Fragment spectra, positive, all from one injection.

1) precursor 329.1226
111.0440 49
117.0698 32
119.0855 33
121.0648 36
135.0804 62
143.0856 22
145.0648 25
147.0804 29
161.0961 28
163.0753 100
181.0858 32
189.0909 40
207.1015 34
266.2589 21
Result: C15H21O8+; most likely C15H20O8 as [M+H]+. No structure assigned. RT 6.5 min.
Annotated peaks: 207.1015 = C12H15O3+ | 189.0909 = C12H13O2+ | 181.0858 = C10H13O3+ | 163.0753 = C10H11O2+ | 161.0961 = C11H13O+ | 147.0804 = C10H11O+ | 145.0648 = C10H9O+ | 143.0856 = C11H11+ | 135.0804 = C9H11O+ | 121.0648 = C8H9O+ | 119.0855 = C9H11+ | 117.0698 = C9H9+ | 111.0440 = C6H7O2+

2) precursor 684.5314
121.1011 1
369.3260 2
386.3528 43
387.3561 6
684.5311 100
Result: Candidate ion formulas, none certain: C41H70N3O5+ (score 0.24, explains 100%). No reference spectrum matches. RT 6.5 min.

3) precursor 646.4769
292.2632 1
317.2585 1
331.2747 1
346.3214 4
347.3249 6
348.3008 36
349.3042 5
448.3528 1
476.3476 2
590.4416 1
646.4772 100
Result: Candidate ion formulas, none certain: C37H64N3O6+ (score 0.42, explains 96%). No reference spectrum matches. RT 6.5 min.

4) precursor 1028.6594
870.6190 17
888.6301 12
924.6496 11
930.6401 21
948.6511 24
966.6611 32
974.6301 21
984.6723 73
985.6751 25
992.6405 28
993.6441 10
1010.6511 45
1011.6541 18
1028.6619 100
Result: C53H94N3O16+; most likely C53H93N3O16 as [M+H]+. No structure assigned. RT 6.6 min.
Annotated peaks: 1028.6619 = C53H94N3O16+ (precursor) | 1010.6511 = C53H92N3O15+ (H2O lost) | 992.6405 = C53H90N3O14+ (2 H2O lost) | 984.6723 = C52H94N3O14+ (CO2 lost) | 974.6301 = C53H88N3O13+ (3 H2O lost) | 966.6611 = C52H92N3O13+ (CH2O3 lost) | 948.6511 = C52H90N3O12+ (CH4O4 lost) | 930.6401 = C52H88N3O11+ (CH6O5 lost) | 924.6496 = C50H90N3O12+ | 888.6301 = C50H86N3O10+

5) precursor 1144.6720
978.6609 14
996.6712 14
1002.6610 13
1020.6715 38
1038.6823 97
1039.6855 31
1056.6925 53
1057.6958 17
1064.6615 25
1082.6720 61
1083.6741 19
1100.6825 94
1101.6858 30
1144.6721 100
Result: Ion formula probably C57H98N3O20+. RT 6.6 min.
Annotated peaks: 1144.6721 = C57H98N3O20+ (precursor) | 1100.6825 = C56H98N3O18+ (CO2 lost) | 1082.6720 = C56H96N3O17+ (CH2O3 lost) | 1064.6615 = C56H94N3O16+ (CH4O4 lost) | 1056.6925 = C55H98N3O16+ (C2O4 lost) | 1038.6823 = C55H96N3O15+ | 1020.6715 = C55H94N3O14+ | 996.6712 = C53H94N3O14+

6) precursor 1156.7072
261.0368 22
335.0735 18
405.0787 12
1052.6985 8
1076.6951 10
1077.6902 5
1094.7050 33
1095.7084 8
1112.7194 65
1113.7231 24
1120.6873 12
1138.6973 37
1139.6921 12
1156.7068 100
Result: Precursor loses H2O to 1138.6973, 2 H2O to 1120.6873, CO2 to 1112.7194. No formula scored well. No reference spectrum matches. RT 6.6 min.

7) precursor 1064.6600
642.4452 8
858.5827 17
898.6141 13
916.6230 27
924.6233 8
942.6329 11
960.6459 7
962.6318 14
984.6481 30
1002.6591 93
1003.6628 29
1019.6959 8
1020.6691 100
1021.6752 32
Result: C54H95N3NaO16+; most likely C54H95N3O16 as [M+Na]+. No structure assigned. RT 6.6 min.
Annotated peaks: 1020.6691 = C53H95N3NaO14+ (CO2 lost) | 1002.6591 = C53H93N3NaO13+ (CH2O3 lost) | 984.6481 = C53H91N3NaO12+ (CH4O4 lost) | 960.6459 = C51H91N3NaO12+ | 942.6329 = C48H91N2NaO14+•
Possible structures for C54H95N3O16 [M+Na]+ (probability): 38% Neocopiamycin B, CN=C(N)NCCCC=CCCCC(C)CC(C)C1OC(=O)C=CC(C)C(O)CC(O)C(C)C(O)CCC(C)CCC2(O)OC(CC(OC(=O)CC(=O)O)CC(O)CC(O)C(C)C(O)C=CC1C)CC(O)C2O | 62% other

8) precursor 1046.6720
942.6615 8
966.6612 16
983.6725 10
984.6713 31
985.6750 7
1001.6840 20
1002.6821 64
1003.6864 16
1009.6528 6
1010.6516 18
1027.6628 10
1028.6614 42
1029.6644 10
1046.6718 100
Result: Ion formula probably C53H96N3O17+. This ion alone may not settle the call. RT 6.6 min.
Annotated peaks: 1046.6718 = C53H96N3O17+ (precursor) | 1028.6614 = C53H94N3O16+ (H2O lost) | 1010.6516 = C53H92N3O15+ (2 H2O lost) | 1002.6821 = C52H96N3O15+ (CO2 lost) | 984.6713 = C52H94N3O14+ (CH2O3 lost) | 966.6612 = C52H92N3O13+ (CH4O4 lost) | 942.6615 = C50H92N3O13+

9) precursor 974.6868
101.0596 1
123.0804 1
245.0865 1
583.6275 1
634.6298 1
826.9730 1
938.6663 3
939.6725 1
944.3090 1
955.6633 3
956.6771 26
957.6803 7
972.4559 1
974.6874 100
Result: Precursor loses H2O to 956.6771, 2 H2O to 938.6663. No formula scored well. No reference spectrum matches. RT 6.7 min.

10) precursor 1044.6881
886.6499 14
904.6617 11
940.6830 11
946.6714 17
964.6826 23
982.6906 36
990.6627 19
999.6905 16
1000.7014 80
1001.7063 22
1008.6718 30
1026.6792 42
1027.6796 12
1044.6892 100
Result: Ion formula probably C54H96N3O16+. The selected precursor is its M+2 isotope peak. RT 6.8 min.

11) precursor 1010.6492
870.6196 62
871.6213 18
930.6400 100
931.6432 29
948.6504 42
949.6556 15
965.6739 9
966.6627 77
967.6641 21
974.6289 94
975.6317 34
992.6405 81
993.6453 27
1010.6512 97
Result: Precursor loses H2O to 992.6405, 2 H2O to 974.6289, CO2 to 966.6627. No formula scored well. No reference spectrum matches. RT 6.8 min.

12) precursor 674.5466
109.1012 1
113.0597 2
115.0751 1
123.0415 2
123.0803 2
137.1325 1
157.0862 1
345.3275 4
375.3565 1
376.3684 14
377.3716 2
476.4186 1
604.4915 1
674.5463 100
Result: Small ions: 157.0862 C8H13O3+, 137.1325 C10H17+, 113.0597 C6H9O2+, 109.1012 C8H13+. No formula scored well. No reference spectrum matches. RT 6.8 min.

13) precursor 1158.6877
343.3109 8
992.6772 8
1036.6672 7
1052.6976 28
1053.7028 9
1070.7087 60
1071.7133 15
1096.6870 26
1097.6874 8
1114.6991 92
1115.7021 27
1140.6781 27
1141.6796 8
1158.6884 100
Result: Precursor loses H2O to 1140.6781, CO2 to 1114.6991. No formula scored well. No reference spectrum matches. RT 6.9 min.

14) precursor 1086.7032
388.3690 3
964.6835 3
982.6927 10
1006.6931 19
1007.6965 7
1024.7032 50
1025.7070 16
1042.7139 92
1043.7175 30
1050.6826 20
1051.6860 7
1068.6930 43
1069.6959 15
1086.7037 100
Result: Precursor loses H2O to 1068.6930, 2 H2O to 1050.6826, CO2 to 1042.7139. No formula scored well. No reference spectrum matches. RT 6.9 min.

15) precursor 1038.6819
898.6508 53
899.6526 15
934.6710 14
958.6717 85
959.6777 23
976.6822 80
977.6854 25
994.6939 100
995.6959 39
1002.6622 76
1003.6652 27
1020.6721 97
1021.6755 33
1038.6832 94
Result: Precursor loses H2O to 1020.6721, 2 H2O to 1002.6622, CO2 to 994.6939. No formula scored well. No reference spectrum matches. RT 6.9 min.

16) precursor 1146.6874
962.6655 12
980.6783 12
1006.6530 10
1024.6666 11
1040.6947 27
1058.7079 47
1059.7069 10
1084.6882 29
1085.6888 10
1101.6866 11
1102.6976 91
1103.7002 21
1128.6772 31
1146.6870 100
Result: Precursor loses H2O to 1128.6772, CO2 to 1102.6976. No formula scored well. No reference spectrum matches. RT 7.0 min.

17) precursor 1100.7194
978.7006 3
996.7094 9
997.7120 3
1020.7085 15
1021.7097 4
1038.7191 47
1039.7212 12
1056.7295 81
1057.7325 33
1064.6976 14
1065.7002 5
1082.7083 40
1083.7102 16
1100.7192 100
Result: Precursor loses H2O to 1082.7083, 2 H2O to 1064.6976, CO2 to 1056.7295. No formula scored well. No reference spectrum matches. RT 7.0 min.

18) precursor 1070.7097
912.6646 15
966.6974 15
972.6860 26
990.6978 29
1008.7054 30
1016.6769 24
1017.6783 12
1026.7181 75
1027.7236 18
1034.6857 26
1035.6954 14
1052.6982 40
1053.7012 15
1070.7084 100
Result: Ion formula probably C56H100N3O16+. RT 7.0 min.
Annotated peaks: 1070.7084 = C56H100N3O16+ (precursor) | 1052.6982 = C56H98N3O15+ (H2O lost) | 1035.6954 = C56H97N3O14+• | 1034.6857 = C56H96N3O14+ (2 H2O lost) | 1026.7181 = C55H100N3O14+ (CO2 lost) | 1016.6769 = C56H94N3O13+ (3 H2O lost) | 1008.7054 = C55H98N3O13+ (CH2O3 lost) | 990.6978 = C55H96N3O12+ (CH4O4 lost) | 972.6860 = C55H94N3O11+ (CH6O5 lost) | 966.6974 = C53H96N3O12+

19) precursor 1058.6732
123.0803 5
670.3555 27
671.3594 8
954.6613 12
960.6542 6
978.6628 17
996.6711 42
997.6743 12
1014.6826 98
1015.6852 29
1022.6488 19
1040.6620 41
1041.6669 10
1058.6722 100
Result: Likely Niphithricin A, Copiamycin, CNC(=N)NCCCC=CCCCC(C)CC(C)C1OC(=O)C=CC(C)C(O)CC(O)C(C)C(O)CCC(C)C(O)CC2(O)OC(CC(OC(=O)CC(=O)O)CC(O)CC(O)C(C)C(O)C=CC1C)CC(O)C2O or a close isomer (C54H95N3O17, [M+H]+). RT 7.6 min.
Annotated peaks: 1058.6722 = C54H96N3O17+ (precursor) | 1040.6620 = C54H94N3O16+ (H2O lost) | 1022.6488 = C54H92N3O15+ (2 H2O lost) | 1014.6826 = C53H96N3O15+ (CO2 lost) | 996.6711 = C53H94N3O14+ (CH2O3 lost) | 978.6628 = C53H92N3O13+ (CH4O4 lost) | 954.6613 = C51H92N3O13+ | 670.3555 = C32H52N3O12+ | 123.0803 = C8H11O+
Possible structures for C54H95N3O17 [M+H]+ (probability): 35% Niphithricin A, Copiamycin, CNC(=N)NCCCC=CCCCC(C)CC(C)C1OC(=O)C=CC(C)C(O)CC(O)C(C)C(O)CCC(C)C(O)CC2(O)OC(CC(OC(=O)CC(=O)O)CC(O)CC(O)C(C)C(O)C=CC1C)CC(O)C2O | 65% other

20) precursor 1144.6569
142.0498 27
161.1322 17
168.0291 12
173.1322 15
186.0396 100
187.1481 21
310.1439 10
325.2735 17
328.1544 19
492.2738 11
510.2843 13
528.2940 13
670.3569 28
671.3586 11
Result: Small ions: 173.1322 C13H17+, 161.1322 C12H17+, 142.0498 C6H8NO3+. No formula scored well. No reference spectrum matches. RT 7.6 min.

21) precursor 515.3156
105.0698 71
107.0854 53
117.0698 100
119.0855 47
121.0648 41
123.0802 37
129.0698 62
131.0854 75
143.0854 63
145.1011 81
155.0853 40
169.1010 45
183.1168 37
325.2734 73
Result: Candidate ion formulas, none certain: C34H43O4+ (score 0.68, explains 96%); C26H47N2O6S+ (score 0.10, explains 100%). Under C34H43O4+: assigned ions: 183.1168 C14H15+, 169.1010 C13H13+, 155.0853 C12H11+, 145.1011 C11H13+, 143.0854 C11H11+, 131.0854 C10H11+, 129.0698 C10H9+, 123.0802 C8H11O+, 121.0648 C8H9O+, 119.0855 C9H11+, 117.0698 C9H9+, 107.0854 C8H11+, 105.0698 C8H9+. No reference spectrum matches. RT 7.6 min.

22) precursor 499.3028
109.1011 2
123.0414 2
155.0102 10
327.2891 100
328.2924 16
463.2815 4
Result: Tentatively the lipid LPG 17:0 (C23H47O9P, [M+H]+). RT 8.0 min.
Annotated peaks: 463.2815 = C23H44O7P+ (2 H2O lost) | 327.2891 = C20H39O3+ | 155.0102 = C3H8O5P+

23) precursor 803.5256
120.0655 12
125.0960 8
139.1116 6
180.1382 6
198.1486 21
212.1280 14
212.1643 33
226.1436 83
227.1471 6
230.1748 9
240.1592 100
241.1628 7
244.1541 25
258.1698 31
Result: Ion formula probably C41H75N2O13+. This ion alone may not settle the call. RT 8.0 min.
Annotated peaks: 258.1698 = C13H24NO4+ | 244.1541 = C12H22NO4+ | 240.1592 = C13H22NO3+ | 230.1748 = C12H24NO3+ | 226.1436 = C12H20NO3+ | 212.1643 = C12H22NO2+ | 212.1280 = C11H18NO3+ | 198.1486 = C11H20NO2+ | 180.1382 = C11H18NO+ | 139.1116 = C9H15O+ | 125.0960 = C8H13O+ | 120.0655 = C4H10NO3+

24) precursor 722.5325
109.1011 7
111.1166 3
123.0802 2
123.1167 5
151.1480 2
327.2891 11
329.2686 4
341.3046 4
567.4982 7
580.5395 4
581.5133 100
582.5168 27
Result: Ion formula probably C38H77NO9P+. RT 8.0 min.
Annotated peaks: 581.5133 = C36H69O5+ | 567.4982 = C35H67O5+ | 327.2891 = C20H39O3+ | 123.1167 = C9H15+ | 109.1011 = C8H13+

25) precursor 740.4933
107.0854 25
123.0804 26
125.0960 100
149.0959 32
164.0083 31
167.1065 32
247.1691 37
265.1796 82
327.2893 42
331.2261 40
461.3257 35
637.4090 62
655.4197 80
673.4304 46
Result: C40H70NO11+; most likely C40H66O11 as [M+NH4]+. No structure assigned. RT 8.1 min.
Annotated peaks: 673.4304 = C39H61O9+ (CH9NO2 lost) | 655.4197 = C39H59O8+ (CH11NO3 lost) | 637.4090 = C39H57O7+ | 461.3257 = C28H45O5+ | 331.2261 = C21H31O3+ | 327.2893 = C20H39O3+ | 265.1796 = C16H25O3+ | 247.1691 = C16H23O2+ | 167.1065 = C10H15O2+ | 149.0959 = C10H13O+ | 125.0960 = C8H13O+ | 123.0804 = C8H11O+ | 107.0854 = C8H11+

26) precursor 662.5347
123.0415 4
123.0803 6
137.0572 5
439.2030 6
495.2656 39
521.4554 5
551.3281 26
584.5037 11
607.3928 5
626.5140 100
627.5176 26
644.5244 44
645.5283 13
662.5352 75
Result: Ion formula probably C40H72NO6+. RT 8.2 min.
Annotated peaks: 662.5352 = C40H72NO6+ (precursor) | 644.5244 = C40H70NO5+ (H2O lost) | 626.5140 = C40H68NO4+ (2 H2O lost) | 584.5037 = C38H66NO3+ (C2H6O3 lost) | 521.4554 = C33H61O4+ | 123.0803 = C8H11O+

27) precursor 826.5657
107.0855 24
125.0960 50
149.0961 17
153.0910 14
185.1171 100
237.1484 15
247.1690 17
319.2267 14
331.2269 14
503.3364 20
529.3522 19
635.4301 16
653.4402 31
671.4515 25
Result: Small ions: 149.0961 C10H13O+, 107.0855 C8H11+. No formula scored well. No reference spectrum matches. RT 8.9 min.

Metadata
Organism: Streptomyces sp.
Instrument: Q Exactive
Study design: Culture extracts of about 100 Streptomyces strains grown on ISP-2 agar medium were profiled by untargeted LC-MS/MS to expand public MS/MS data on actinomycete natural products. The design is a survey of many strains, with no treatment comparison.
Sample: medium: ISP-2 agar; method: C18 reversed phase, positive mode DDA, Q Exactive; time: 14 days; extract: methanol; material: culture extract
Study: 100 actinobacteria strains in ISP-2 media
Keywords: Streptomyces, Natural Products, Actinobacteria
